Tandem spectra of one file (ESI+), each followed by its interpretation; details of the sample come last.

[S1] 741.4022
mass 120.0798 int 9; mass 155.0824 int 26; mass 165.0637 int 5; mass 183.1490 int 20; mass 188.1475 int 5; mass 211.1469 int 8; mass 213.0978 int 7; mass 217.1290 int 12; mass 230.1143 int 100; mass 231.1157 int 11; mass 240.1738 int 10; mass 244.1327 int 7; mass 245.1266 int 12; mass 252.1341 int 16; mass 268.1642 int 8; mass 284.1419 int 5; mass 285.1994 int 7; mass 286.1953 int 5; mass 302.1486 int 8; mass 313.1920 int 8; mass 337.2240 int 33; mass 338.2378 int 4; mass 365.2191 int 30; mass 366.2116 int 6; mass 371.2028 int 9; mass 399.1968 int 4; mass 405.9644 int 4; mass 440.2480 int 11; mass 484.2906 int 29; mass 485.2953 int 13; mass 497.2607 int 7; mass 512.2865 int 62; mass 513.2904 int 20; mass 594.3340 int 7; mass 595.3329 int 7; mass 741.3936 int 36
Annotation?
Ion C36H53N8O9+, likely [M+H]+ of C36H52N8O9; structure open. A better scan would help confirm this. Confidence 0.80. RT = 2.6 min.
Assigned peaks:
741.3936: precursor
286.1953: C11H24N7O2+
252.1341: C12H18N3O3+
240.1738: C17H22N+
217.1290: C8H17N4O3+
211.1469: C16H19+
183.1490: C10H19N2O+
155.0824: C7H11N2O2+
120.0798: C8H10N+
Chance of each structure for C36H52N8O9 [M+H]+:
CCC(C)C(NC(=O)C1CCCN1C(=O)CNC(=O)C1CCCN1C(=O)C(N)Cc1ccccc1)C(=O)N1CCCC1C(=O)NC(CC(N)=O)C(=O)O: 25%
something else: 75%

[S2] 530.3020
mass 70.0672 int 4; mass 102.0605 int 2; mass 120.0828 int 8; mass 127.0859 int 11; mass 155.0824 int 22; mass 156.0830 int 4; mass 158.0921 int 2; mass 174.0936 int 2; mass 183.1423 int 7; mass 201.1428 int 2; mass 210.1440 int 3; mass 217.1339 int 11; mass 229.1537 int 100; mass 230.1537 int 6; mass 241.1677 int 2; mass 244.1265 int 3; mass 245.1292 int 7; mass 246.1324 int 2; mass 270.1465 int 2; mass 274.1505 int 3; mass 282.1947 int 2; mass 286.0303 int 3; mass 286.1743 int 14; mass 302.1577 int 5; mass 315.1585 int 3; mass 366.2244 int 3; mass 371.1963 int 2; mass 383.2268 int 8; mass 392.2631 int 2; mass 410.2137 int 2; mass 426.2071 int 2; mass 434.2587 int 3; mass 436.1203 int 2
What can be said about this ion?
Tentatively CCC(C)C(NC(=O)C1CCCN1C(=O)CNC(=O)C1CCCN1C(=O)C(N)Cc1ccccc1)C(=O)O or a related isomer (C27H39N5O6, [M+H]+). Likely class: Polypeptides. Confidence 0.52. RT = 2.6 min.
Assigned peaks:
245.1292: C14H17N2O2+
230.1537: C15H20NO+
229.1537: C11H21N2O3+
217.1339: C13H17N2O+
155.0824: C7H11N2O2+
127.0859: C6H11N2O+
Chance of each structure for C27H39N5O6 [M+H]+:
CCC(C)C(NC(=O)C1CCCN1C(=O)CNC(=O)C1CCCN1C(=O)C(N)Cc1ccccc1)C(=O)O: 36%
CC(C)CC(NC(=O)C1CCCN1C(=O)CNC(=O)C1CCCN1C(=O)C(N)Cc1ccccc1)C(=O)O (in silico): 8%
CCC(C)C(NC(=O)C1CCCN1C(=O)C(Cc1ccccc1)NC(=O)C1CCCN1C(=O)CN)C(=O)O: 4%
something else: 52%

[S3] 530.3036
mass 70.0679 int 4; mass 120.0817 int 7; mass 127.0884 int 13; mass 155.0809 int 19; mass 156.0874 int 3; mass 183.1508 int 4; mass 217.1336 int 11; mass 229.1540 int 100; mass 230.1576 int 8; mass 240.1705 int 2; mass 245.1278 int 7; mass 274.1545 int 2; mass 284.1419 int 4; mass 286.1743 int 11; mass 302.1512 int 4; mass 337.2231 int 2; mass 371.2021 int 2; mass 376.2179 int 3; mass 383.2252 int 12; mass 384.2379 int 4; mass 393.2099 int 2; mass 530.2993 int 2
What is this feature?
Tentatively CCC(C)C(NC(=O)C1CCCN1C(=O)CNC(=O)C1CCCN1C(=O)C(N)Cc1ccccc1)C(=O)O or a related isomer (C27H39N5O6, [M+H]+). Likely class: Polypeptides. Confidence 0.52. RT = 2.7 min.
Assigned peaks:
530.2993: precursor
302.1512: C16H20N3O3+
245.1278: C14H17N2O2+
229.1540: C11H21N2O3+
217.1336: C13H17N2O+
155.0809: C7H11N2O2+
127.0884: C6H11N2O+
120.0817: C8H10N+
Chance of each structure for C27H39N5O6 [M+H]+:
CCC(C)C(NC(=O)C1CCCN1C(=O)CNC(=O)C1CCCN1C(=O)C(N)Cc1ccccc1)C(=O)O: 36%
CC(C)CC(NC(=O)C1CCCN1C(=O)CNC(=O)C1CCCN1C(=O)C(N)Cc1ccccc1)C(=O)O (in silico): 8%
CCC(C)C(NC(=O)C1CCCN1C(=O)C(Cc1ccccc1)NC(=O)C1CCCN1C(=O)CN)C(=O)O: 4%
something else: 52%

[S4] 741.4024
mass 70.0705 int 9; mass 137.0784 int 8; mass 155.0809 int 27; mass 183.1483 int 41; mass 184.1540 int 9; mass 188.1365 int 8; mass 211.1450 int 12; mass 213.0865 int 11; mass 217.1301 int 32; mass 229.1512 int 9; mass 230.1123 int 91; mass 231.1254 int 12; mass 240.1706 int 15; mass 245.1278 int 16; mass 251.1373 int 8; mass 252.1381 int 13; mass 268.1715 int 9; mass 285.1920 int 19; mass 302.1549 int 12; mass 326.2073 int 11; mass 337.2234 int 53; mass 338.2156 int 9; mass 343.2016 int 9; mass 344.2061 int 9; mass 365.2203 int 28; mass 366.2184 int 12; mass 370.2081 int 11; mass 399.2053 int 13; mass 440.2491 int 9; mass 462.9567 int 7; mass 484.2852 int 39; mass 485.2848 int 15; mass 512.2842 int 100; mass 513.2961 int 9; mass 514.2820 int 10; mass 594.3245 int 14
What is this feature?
Tentatively CCC(C)C(NC(=O)C1CCCN1C(=O)CNC(=O)C1CCCN1C(=O)C(N)Cc1ccccc1)C(=O)N1CCCC1C(=O)NC(CC(N)=O)C(=O)O or a related isomer (C36H52N8O9, [M+H]+). A better scan would help confirm this. Confidence 0.57. RT = 2.6 min.
Assigned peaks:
285.1920: C13H25N4O3+
252.1381: C17H18NO+
240.1706: C12H22N3O2+
217.1301: C8H17N4O3+
211.1450: C11H19N2O2+
183.1483: C10H19N2O+
155.0809: C7H11N2O2+
Chance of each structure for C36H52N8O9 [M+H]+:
CCC(C)C(NC(=O)C1CCCN1C(=O)CNC(=O)C1CCCN1C(=O)C(N)Cc1ccccc1)C(=O)N1CCCC1C(=O)NC(CC(N)=O)C(=O)O: 57%
something else: 43%

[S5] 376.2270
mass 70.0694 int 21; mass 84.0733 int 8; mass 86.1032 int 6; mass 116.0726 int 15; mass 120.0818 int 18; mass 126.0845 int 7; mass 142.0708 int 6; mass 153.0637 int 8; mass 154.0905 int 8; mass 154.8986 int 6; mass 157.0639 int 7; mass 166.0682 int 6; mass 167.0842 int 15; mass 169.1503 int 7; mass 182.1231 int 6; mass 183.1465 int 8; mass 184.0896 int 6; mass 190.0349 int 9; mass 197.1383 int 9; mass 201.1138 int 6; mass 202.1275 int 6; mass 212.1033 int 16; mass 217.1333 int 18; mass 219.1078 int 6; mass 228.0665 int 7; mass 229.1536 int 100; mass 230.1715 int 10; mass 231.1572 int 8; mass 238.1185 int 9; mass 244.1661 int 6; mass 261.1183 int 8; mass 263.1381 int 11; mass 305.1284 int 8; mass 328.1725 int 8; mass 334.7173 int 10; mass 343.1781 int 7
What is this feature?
Best ion formula, uncertain: C20H30N3O4+. A better scan would help confirm this. Confidence 0.73. RT = 2.7 min.
Assigned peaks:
263.1381: C14H19N2O3+ (C6H11NO lost)
244.1661: C11H22N3O3+ (C9H8O lost)
238.1185: C11H16N3O3+ (C9H14O lost)
229.1536: C11H21N2O3+ (C9H9NO lost)
217.1333: C13H17N2O+ (C7H13NO3 lost)
212.1033: C9H14N3O3+ (C11H16O lost)
201.1138: C10H17O4+ (C10H13N3 lost)
167.0842: C13H11+
157.0639: C11H9O+
120.0818: C8H10N+
Chance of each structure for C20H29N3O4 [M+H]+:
Phe-Pro-Ile, CCC(C)C(NC(=O)C1CCCN1C(=O)C(N)Cc1ccccc1)C(=O)O: 24%
CC(C)C(NC(=O)C1CCN(C(=O)C(N)Cc2ccccc2)CC1)C(=O)O: 5%
something else: 71%

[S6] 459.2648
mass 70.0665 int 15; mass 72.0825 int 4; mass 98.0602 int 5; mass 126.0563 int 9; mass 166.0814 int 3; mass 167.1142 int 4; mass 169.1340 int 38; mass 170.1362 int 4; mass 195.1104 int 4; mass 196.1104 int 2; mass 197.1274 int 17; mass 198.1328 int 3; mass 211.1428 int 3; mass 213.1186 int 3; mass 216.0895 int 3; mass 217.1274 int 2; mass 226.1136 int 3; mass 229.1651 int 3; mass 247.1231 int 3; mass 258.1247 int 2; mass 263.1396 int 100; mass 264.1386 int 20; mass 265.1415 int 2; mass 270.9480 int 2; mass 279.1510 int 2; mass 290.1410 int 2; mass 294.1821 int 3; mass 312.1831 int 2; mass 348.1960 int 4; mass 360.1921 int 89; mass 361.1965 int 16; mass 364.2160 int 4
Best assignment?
Best ion formula, uncertain: C24H35N4O5+. A better scan would help confirm this. Confidence 0.78. RT = 2.6 min.
Assigned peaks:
360.1921: C19H26N3O4+ (C5H9NO lost)
264.1386: C18H18NO+ (C6H17N3O4 lost)
263.1396: C14H19N2O3+ (C10H16N2O2 lost)
197.1274: C10H17N2O2+
169.1340: C9H17N2O+
126.0563: C6H8NO2+
98.0602: C5H8NO+
72.0825: C4H10N+
70.0665: C4H8N+
Chance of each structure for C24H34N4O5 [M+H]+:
CC(C)C(N)C(=O)N1CCCC1C(=O)N1CCCC1C(=O)NC(Cc1ccccc1)C(=O)O (in silico): 8%
CC(C)C(NC(=O)C1CCCN1)C(=O)N1CCCC1C(=O)NC(Cc1ccccc1)C(=O)O (in silico): 4%
CC(C)C(N)C(=O)N1CCCC1C(=O)NC(Cc1ccccc1)C(=O)N1CCCC1C(=O)O (in silico): 3%
something else: 85%

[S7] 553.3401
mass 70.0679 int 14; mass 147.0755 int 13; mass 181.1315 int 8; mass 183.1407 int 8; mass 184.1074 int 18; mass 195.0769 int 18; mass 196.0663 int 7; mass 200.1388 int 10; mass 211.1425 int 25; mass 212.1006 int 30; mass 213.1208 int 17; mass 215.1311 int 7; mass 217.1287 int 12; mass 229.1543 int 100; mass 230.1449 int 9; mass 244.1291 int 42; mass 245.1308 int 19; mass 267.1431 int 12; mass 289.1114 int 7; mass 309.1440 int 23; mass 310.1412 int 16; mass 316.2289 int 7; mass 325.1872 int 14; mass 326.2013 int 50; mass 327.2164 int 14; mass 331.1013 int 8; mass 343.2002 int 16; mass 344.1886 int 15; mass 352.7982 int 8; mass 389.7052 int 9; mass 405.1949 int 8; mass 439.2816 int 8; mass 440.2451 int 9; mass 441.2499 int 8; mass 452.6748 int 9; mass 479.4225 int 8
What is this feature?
Ion C26H45N6O7+, likely [M+H]+ of C26H44N6O7; structure open. A better scan would help confirm this. Confidence 0.86. RT = 2.5 min.
Assigned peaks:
440.2451: C20H34N5O6+ (C6H11NO lost)
405.1949: C22H29O7+ (C4H16N6 lost)
331.1013: C10H15N6O7+
326.2013: C11H28N5O6+
325.1872: C15H25N4O4+
316.2289: C20H30NO2+
310.1412: C14H20N3O5+
244.1291: C10H18N3O4+
229.1543: C11H21N2O3+
217.1287: C8H17N4O3+
200.1388: C9H18N3O2+
195.0769: C9H11N2O3+
184.1074: C8H14N3O2+
147.0755: C5H11N2O3+

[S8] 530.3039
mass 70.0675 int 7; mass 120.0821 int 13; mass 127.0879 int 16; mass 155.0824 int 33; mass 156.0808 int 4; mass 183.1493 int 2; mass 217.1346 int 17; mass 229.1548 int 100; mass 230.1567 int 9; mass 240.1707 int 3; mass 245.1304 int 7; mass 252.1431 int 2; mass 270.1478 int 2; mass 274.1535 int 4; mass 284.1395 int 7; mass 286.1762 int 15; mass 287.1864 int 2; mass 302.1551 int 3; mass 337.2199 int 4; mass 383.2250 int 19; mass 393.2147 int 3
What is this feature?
Tentatively CCC(C)C(NC(=O)C1CCCN1C(=O)CNC(=O)C1CCCN1C(=O)C(N)Cc1ccccc1)C(=O)O or a related isomer (C27H39N5O6, [M+H]+). Likely class: Polypeptides. Confidence 0.52. RT = 2.7 min.
Assigned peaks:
286.1762: C13H24N3O4+
284.1395: C16H18N3O2+
229.1548: C11H21N2O3+
217.1346: C13H17N2O+
156.0808: C11H10N+
155.0824: C7H11N2O2+
127.0879: C6H11N2O+
120.0821: C8H10N+
Chance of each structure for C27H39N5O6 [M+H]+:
CCC(C)C(NC(=O)C1CCCN1C(=O)CNC(=O)C1CCCN1C(=O)C(N)Cc1ccccc1)C(=O)O: 36%
CC(C)CC(NC(=O)C1CCCN1C(=O)CNC(=O)C1CCCN1C(=O)C(N)Cc1ccccc1)C(=O)O (in silico): 8%
CCC(C)C(NC(=O)C1CCCN1C(=O)C(Cc1ccccc1)NC(=O)C1CCCN1C(=O)CN)C(=O)O: 4%
something else: 52%

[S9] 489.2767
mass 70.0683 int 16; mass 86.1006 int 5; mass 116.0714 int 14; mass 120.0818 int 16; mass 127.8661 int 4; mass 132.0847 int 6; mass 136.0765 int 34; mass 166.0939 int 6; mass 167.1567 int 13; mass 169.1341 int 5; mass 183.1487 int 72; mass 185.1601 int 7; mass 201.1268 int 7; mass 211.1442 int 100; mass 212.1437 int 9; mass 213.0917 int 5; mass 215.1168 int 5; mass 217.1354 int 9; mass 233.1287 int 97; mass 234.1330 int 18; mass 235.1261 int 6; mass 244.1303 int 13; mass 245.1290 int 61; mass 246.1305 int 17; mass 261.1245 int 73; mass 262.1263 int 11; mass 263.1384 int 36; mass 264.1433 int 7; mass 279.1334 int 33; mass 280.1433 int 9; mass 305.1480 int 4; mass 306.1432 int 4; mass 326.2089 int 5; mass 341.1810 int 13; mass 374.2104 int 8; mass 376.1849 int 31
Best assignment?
Best ion formula, uncertain: C25H37N4O6+. A better scan would help confirm this. Confidence 0.72. RT = 2.5 min.
Assigned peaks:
376.1849: C19H26N3O5+ (C6H11NO lost)
341.1810: C15H25N4O5+ (C10H12O lost)
306.1432: C15H20N3O4+ (C10H17NO2 lost)
280.1433: C17H18N3O+
279.1334: C14H19N2O4+
263.1384: C14H19N2O3+
245.1290: C14H17N2O2+
235.1261: C9H19N2O5+
233.1287: C13H17N2O2+
217.1354: C13H17N2O+
215.1168: C13H15N2O+
213.0917: C14H13O2+
212.1437: C15H18N+
211.1442: C11H19N2O2+
201.1268: C14H17O+
183.1487: C10H19N2O+
169.1341: C9H17N2O+
136.0765: C8H10NO+
120.0818: C8H10N+
116.0714: C5H10NO2+
Chance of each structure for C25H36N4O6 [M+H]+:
CC(C)CC(N)C(=O)N1CCCC1C(=O)NC(Cc1ccc(O)cc1)C(=O)N1CCCC1C(=O)O: 21%
CCC(C)C(N)C(=O)N1CCCC1C(=O)NC(Cc1ccc(O)cc1)C(=O)N1CCCC1C(=O)O (in silico): 3%
something else: 76%

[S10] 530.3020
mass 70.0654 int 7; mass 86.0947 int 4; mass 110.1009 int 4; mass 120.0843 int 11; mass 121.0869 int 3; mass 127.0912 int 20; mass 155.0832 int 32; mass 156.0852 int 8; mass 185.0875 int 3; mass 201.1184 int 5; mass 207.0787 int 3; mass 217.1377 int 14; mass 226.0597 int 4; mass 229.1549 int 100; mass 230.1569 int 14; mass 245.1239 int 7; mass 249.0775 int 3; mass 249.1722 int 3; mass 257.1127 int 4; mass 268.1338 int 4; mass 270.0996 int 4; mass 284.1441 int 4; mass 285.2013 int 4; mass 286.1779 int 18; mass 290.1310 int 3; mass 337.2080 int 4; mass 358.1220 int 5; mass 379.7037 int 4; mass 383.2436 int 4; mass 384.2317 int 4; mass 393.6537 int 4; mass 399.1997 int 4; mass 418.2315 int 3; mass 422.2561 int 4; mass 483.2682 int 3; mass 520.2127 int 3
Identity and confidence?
Tentatively CCC(C)C(NC(=O)C1CCCN1C(=O)CNC(=O)C1CCCN1C(=O)C(N)Cc1ccccc1)C(=O)O or a related isomer (C27H39N5O6, [M+H]+). Likely class: Polypeptides. Confidence 0.52. RT = 2.5 min.
Assigned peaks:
284.1441: C21H18N+
257.1127: C11H17N2O5+
245.1239: C9H17N4O4+
229.1549: C11H21N2O3+
155.0832: C7H11N2O2+
86.0947: C5H12N+
70.0654: C4H8N+
Chance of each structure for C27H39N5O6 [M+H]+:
CCC(C)C(NC(=O)C1CCCN1C(=O)CNC(=O)C1CCCN1C(=O)C(N)Cc1ccccc1)C(=O)O: 36%
CC(C)CC(NC(=O)C1CCCN1C(=O)CNC(=O)C1CCCN1C(=O)C(N)Cc1ccccc1)C(=O)O (in silico): 8%
CCC(C)C(NC(=O)C1CCCN1C(=O)C(Cc1ccccc1)NC(=O)C1CCCN1C(=O)CN)C(=O)O: 4%
something else: 52%

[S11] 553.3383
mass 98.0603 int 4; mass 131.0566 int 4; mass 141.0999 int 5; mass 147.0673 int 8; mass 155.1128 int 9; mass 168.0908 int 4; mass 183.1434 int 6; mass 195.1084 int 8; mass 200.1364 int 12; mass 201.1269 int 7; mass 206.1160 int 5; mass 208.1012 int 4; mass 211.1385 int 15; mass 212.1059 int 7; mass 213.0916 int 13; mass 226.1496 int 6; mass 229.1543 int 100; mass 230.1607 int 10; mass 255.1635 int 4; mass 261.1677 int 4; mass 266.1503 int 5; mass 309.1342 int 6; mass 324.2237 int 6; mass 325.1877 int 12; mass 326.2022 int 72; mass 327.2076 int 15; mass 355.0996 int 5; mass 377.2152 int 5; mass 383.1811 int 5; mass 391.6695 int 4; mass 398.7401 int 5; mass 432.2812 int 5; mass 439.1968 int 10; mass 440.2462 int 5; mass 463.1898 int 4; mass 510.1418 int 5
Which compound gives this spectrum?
Tentatively CCC(C)C(NC(=O)C(N)CC(N)=O)C(=O)N1CCCC1C(=O)N1CCCC1C(=O)NC(CC(C)C)C(=O)O or a related isomer (C26H44N6O7, [M+H]+). A better scan would help confirm this. Confidence 0.50. RT = 2.6 min.
Assigned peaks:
440.2462: C20H34N5O6+ (C6H11NO lost)
439.1968: C18H27N6O7+ (C8H18 lost)
355.0996: C12H15N6O7+ (C14H30 lost)
326.2022: C11H28N5O6+
325.1877: C15H25N4O4+
324.2237: C12H30N5O5+
266.1503: C13H20N3O3+
255.1635: C8H23N4O5+
230.1607: C9H20N5O2+
229.1543: C11H21N2O3+
226.1496: C6H20N5O4+
212.1059: C14H14NO+
211.1385: C6H19N4O4+
201.1269: C14H17O+
195.1084: C5H15N4O4+
147.0673: C7H7N4+
98.0603: C5H8NO+
Chance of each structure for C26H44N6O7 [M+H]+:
CCC(C)C(NC(=O)C(N)CC(N)=O)C(=O)N1CCCC1C(=O)N1CCCC1C(=O)NC(CC(C)C)C(=O)O: 25%
CCC(C)C(NC(=O)C1CCCN1C(=O)C1CCCN1C(=O)C(NC(=O)C(N)CC(N)=O)C(C)CC)C(=O)O (in silico): 7%
something else: 68%

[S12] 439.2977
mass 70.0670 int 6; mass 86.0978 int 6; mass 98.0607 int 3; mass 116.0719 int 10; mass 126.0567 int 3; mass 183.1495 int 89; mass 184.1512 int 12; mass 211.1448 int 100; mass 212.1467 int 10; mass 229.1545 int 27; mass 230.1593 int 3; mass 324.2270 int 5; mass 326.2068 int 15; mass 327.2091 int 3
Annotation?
Ion C22H39N4O5+, likely [M+H]+ of C22H38N4O5; structure open. A better scan would help confirm this. Confidence 0.70. RT = 2.6 min.
Assigned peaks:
326.2068: C16H28N3O4+ (C6H11NO lost)
324.2270: C17H30N3O3+ (C5H9NO2 lost)
229.1545: C11H21N2O3+
211.1448: C11H19N2O2+
183.1495: C10H19N2O+
116.0719: C5H10NO2+
86.0978: C5H12N+
70.0670: C4H8N+

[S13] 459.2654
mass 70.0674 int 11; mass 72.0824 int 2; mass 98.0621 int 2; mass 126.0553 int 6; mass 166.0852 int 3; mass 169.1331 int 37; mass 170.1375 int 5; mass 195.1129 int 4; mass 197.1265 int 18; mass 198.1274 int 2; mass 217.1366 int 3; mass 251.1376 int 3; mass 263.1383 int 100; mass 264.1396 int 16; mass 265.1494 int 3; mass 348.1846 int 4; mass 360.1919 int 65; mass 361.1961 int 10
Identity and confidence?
Best ion formula, uncertain: C24H35N4O5+. A better scan would help confirm this. Confidence 0.73. RT = 2.5 min.
Assigned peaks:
360.1919: C19H26N3O4+ (C5H9NO lost)
263.1383: C14H19N2O3+ (C10H16N2O2 lost)
195.1129: C10H15N2O2+
169.1331: C9H17N2O+
126.0553: C6H8NO2+
Chance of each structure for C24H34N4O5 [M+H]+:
CC(C)C(N)C(=O)N1CCCC1C(=O)N1CCCC1C(=O)NC(Cc1ccccc1)C(=O)O (in silico): 7%
CC(C)C(NC(=O)C1CCCN1)C(=O)N1CCCC1C(=O)NC(Cc1ccccc1)C(=O)O (in silico): 4%
something else: 89%

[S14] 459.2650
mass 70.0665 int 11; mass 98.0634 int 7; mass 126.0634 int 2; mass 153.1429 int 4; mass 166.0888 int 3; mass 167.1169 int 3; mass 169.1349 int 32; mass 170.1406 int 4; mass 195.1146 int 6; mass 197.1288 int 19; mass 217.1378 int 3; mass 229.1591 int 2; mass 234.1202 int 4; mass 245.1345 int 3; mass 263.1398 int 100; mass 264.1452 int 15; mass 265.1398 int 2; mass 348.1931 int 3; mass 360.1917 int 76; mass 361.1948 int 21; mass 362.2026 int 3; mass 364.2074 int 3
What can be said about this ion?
Best ion formula, uncertain: C24H35N4O5+. A better scan would help confirm this. Confidence 0.74. RT = 2.5 min.
Assigned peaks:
360.1917: C19H26N3O4+ (C5H9NO lost)
263.1398: C14H19N2O3+ (C10H16N2O2 lost)
197.1288: C10H17N2O2+
169.1349: C9H17N2O+
70.0665: C4H8N+
Chance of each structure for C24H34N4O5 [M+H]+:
CC(C)C(N)C(=O)N1CCCC1C(=O)N1CCCC1C(=O)NC(Cc1ccccc1)C(=O)O (in silico): 7%
CC(C)C(NC(=O)C1CCCN1)C(=O)N1CCCC1C(=O)NC(Cc1ccccc1)C(=O)O (in silico): 4%
something else: 89%

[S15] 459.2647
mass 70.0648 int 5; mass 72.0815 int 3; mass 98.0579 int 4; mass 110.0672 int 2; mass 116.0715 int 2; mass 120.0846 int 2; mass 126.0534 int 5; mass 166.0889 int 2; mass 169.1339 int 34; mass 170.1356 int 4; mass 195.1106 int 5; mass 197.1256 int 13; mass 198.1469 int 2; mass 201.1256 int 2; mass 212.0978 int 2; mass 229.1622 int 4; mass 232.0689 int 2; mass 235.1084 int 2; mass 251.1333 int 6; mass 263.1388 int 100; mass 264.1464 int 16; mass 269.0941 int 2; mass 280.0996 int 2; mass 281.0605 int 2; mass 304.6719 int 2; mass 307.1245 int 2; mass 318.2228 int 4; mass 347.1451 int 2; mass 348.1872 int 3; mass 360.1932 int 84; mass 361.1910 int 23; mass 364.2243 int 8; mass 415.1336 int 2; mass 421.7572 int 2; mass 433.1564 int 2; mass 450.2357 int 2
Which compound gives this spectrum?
Best ion formula, uncertain: C24H35N4O5+. A better scan would help confirm this. Confidence 0.85. RT = 2.6 min.
Assigned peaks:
364.2243: C19H30N3O4+ (C5H5NO lost)
360.1932: C19H26N3O4+ (C5H9NO lost)
263.1388: C14H19N2O3+ (C10H16N2O2 lost)
251.1333: C8H19N4O5+
197.1256: C5H17N4O4+
169.1339: C9H17N2O+
70.0648: C4H8N+
Chance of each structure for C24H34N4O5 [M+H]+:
CC(C)C(N)C(=O)N1CCCC1C(=O)N1CCCC1C(=O)NC(Cc1ccccc1)C(=O)O (in silico): 9%
CC(C)C(NC(=O)C1CCCN1)C(=O)N1CCCC1C(=O)NC(Cc1ccccc1)C(=O)O (in silico): 4%
CC(C)C(N)C(=O)N1CCCC1C(=O)NC(Cc1ccccc1)C(=O)N1CCCC1C(=O)O (in silico): 3%
something else: 84%

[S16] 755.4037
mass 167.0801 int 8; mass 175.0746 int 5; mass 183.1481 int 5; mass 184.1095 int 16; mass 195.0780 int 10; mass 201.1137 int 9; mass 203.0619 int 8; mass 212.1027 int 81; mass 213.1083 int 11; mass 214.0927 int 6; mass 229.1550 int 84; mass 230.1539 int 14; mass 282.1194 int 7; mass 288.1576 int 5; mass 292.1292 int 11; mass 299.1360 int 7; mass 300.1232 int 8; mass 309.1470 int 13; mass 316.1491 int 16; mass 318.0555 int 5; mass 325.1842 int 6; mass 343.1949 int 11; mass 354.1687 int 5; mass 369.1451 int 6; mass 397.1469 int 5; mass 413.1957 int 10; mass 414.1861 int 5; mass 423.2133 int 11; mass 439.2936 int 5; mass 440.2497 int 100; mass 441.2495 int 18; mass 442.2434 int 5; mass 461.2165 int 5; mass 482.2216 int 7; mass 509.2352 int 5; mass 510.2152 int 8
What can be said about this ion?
Ion C33H55N8O12+, likely [M+H]+ of C33H54N8O12; structure open. Confidence 0.86. RT = 2.6 min.
Assigned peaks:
230.1539: C15H20NO+
229.1550: C11H21N2O3+
212.1027: C9H14N3O3+
195.0780: C9H11N2O3+
183.1481: C10H19N2O+

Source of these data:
Species: Pseudomonas aeruginosa
MS platform: microTOF LC
Preparation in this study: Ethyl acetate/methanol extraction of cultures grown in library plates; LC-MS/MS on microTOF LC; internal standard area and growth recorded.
Extract: ethyl acetate/methanol
Strain: PA14
Genotype: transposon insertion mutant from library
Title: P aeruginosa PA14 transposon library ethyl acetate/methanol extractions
Tags: proteomics
